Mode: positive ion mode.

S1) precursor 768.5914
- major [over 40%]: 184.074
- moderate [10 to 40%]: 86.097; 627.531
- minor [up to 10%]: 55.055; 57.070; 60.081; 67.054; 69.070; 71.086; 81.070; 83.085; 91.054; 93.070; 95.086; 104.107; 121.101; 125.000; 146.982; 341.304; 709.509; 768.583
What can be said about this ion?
Best ion formula, uncertain: C44H83NO7P+. Estimated probability 0.85. Retention time: 1062 s.
Fragment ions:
86.097 C5H12N+
125.000 C2H6O4P+
184.074 C5H15NO4P+
768.583 precursor

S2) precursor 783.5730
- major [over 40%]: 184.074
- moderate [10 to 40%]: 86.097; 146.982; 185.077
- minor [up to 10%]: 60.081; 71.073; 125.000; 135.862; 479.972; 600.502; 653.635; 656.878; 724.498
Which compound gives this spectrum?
Best ion formula, uncertain: C42H82NNaO8P+. The selected precursor is its M+1 isotope peak. Estimated probability 0.86. Retention time: 1062 s.

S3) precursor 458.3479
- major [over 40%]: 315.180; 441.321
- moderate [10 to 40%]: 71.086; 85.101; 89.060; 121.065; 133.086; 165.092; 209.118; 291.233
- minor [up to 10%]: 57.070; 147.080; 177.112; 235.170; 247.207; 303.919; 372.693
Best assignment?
[M+NH4]+ of C25H44O6; a weak lead is CCCCCCC(C)(C)c1ccc(OCCOCCOCCOCCOCCO)cc1 or something close to it. Estimated probability 0.52. Retention time: 1063 s.
Fragment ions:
57.070 C4H9+
71.086 C5H11+
85.101 C6H13+
121.065 C8H9O+
147.080 C10H11O+
165.092 C10H13O2+
209.118 C12H17O3+
247.207 C17H27O+
315.180 C16H27O6+ (loss of C9H21N)
441.321 C25H45O6+ (loss of NH3)
Structure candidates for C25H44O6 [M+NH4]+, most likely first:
CCCCCCC(C)(C)c1ccc(OCCOCCOCCOCCOCCO)cc1: 40%
CCCCCCCCCc1ccc(OCCOCCOCCOCCOCCO)cc1: 12%
CCC(C)CCC(CC)c1ccc(OCCOCCOCCOCCOCCO)cc1: 3%
something else: 45%

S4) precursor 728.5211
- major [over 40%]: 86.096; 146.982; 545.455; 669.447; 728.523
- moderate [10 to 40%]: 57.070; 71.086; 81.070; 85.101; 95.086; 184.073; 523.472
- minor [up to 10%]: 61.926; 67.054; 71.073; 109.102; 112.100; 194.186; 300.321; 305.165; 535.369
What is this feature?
Ion C38H76NNaO8P+, likely [M+Na]+ of C38H76NO8P; structure open. Estimated probability 0.72. Retention time: 1063 s.
Fragment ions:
57.070 C4H9+
67.054 C5H7+
71.086 C5H11+
81.070 C6H9+
85.101 C6H13+
86.096 C5H12N+
95.086 C7H11+
109.102 C8H13+
146.982 C2H5NaO4P+
523.472 C33H63O4+
545.455 C33H62NaO4+ (loss of C5H14NO4P)
669.447 C35H67NaO8P+ (loss of C3H9N)
728.523 precursor

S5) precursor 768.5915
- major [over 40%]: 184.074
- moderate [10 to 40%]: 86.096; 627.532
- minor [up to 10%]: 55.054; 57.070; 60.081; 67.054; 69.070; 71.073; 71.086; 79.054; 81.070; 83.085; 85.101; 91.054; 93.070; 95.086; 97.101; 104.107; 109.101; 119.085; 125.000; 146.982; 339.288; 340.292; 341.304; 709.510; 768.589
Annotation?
Best ion formula, uncertain: C44H83NO7P+. Estimated probability 0.85. Retention time: 1066 s.
Fragment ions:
86.096 C5H12N+
184.074 C5H15NO4P+
768.589 precursor

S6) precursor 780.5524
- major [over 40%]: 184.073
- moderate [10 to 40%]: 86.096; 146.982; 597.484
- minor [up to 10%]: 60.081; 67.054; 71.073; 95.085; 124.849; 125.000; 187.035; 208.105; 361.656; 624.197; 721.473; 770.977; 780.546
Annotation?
Likely the lipid PC 36:5 (C44H78NO8P, [M+H]+). Estimated probability 0.81. Retention time: 1068 s.
Fragment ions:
86.096 C5H12N+
125.000 C2H6O4P+
184.073 C5H15NO4P+
780.546 precursor

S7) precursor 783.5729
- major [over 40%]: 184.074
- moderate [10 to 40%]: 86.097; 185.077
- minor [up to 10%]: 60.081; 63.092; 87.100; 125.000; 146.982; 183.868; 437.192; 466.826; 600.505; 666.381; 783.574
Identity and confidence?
Best ion formula, uncertain: C42H82NNaO8P+. The selected precursor is its M+1 isotope peak. Estimated probability 0.80. Retention time: 1070 s.

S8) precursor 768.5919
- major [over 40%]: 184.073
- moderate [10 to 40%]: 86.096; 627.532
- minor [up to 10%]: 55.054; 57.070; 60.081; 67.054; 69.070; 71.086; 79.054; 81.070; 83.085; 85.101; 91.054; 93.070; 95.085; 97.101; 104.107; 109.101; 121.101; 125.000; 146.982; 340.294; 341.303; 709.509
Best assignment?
Best ion formula, uncertain: C44H83NO7P+. Estimated probability 0.85. Retention time: 1071 s.
Fragment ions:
86.096 C5H12N+
125.000 C2H6O4P+
184.073 C5H15NO4P+

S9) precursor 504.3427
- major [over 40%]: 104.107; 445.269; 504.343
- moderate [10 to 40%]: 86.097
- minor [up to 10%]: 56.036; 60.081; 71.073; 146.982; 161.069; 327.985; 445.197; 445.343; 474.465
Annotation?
Tentatively the lipid LPC O-16:0 (C24H52NO6P, [M+Na]+). Estimated probability 0.64. Retention time: 1071 s.
Fragment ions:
86.097 C5H12N+
104.107 C5H14NO+
146.982 C2H5NaO4P+
445.269 C21H43NaO6P+ (loss of C3H9N)
504.343 precursor

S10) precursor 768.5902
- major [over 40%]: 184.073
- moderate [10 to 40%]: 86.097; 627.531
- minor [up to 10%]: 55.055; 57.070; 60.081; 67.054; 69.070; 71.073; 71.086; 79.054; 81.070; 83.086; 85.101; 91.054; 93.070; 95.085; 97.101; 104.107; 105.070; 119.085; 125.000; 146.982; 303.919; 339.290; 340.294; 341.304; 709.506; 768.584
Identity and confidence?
Best ion formula, uncertain: C44H83NO7P+. Estimated probability 0.85. Retention time: 1075 s.
Fragment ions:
86.097 C5H12N+
125.000 C2H6O4P+
184.073 C5H15NO4P+
768.584 precursor

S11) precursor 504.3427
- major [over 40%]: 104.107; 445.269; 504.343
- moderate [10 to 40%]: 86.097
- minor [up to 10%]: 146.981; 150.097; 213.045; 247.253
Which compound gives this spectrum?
Tentatively the lipid LPC O-16:0 (C24H52NO6P, [M+Na]+). Estimated probability 0.64. Retention time: 1076 s.
Fragment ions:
86.097 C5H12N+
104.107 C5H14NO+
146.981 C2H5NaO4P+
445.269 C21H43NaO6P+ (loss of C3H9N)
504.343 precursor

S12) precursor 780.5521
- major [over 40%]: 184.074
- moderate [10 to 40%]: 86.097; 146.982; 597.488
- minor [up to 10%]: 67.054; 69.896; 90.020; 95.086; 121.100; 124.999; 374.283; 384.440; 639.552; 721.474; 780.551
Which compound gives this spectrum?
Likely the lipid PC 36:5 (C44H78NO8P, [M+H]+). Estimated probability 0.81. Retention time: 1077 s.
Fragment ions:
86.097 C5H12N+
95.086 C7H11+
124.999 C2H6O4P+
184.074 C5H15NO4P+
597.488 C39H65O4+ (loss of C5H14NO4P)
780.551 precursor

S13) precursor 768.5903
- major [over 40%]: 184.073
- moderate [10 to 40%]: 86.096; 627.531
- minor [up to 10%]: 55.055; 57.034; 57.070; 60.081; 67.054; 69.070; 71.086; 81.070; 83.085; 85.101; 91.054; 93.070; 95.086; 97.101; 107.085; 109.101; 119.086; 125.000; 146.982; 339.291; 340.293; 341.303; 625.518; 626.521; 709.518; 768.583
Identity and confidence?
Best ion formula, uncertain: C44H83NO7P+. Estimated probability 0.85. Retention time: 1080 s.
Fragment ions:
86.096 C5H12N+
125.000 C2H6O4P+
184.073 C5H15NO4P+
768.583 precursor

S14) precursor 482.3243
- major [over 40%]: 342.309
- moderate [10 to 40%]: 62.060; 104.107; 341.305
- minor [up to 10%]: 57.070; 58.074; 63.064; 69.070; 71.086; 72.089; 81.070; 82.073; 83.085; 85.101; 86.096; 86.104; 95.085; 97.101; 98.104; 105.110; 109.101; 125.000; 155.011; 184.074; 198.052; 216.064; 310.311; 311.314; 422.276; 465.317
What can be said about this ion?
Best ion formula, uncertain: C23H49NO7P+. Retention time: 1087 s.

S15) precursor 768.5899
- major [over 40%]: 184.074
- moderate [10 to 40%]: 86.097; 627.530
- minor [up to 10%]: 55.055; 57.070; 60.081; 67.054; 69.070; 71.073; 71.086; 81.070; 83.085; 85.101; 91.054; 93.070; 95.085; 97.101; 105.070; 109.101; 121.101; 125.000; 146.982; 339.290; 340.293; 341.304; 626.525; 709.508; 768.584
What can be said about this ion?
Best ion formula, uncertain: C44H83NO7P+. Likely class: Glycerophospholipids. Estimated probability 0.85. Retention time: 1089 s.
Fragment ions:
86.097 C5H12N+
125.000 C2H6O4P+
184.074 C5H15NO4P+
768.584 precursor

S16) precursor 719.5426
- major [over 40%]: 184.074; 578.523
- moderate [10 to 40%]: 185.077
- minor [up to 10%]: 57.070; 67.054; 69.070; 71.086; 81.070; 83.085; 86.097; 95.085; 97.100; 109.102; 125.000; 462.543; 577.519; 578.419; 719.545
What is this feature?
Precursor loses C2H8NO4P to 578.523. Fragments with one fitting formula: 86.097 C5H12N+, 81.070 C6H9+, 57.070 C4H9+. No confident formula. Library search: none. Retention time: 1090 s.

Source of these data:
MS platform: Q Exactive HF
Preparation in this study: Untargeted LC-MS on Q Exactive HF with data-dependent acquisition, reversed-phase and HILIC, positive mode.
This injection: method: reversed-phase LC, positive mode, DDA; run type: pooled QC
Study: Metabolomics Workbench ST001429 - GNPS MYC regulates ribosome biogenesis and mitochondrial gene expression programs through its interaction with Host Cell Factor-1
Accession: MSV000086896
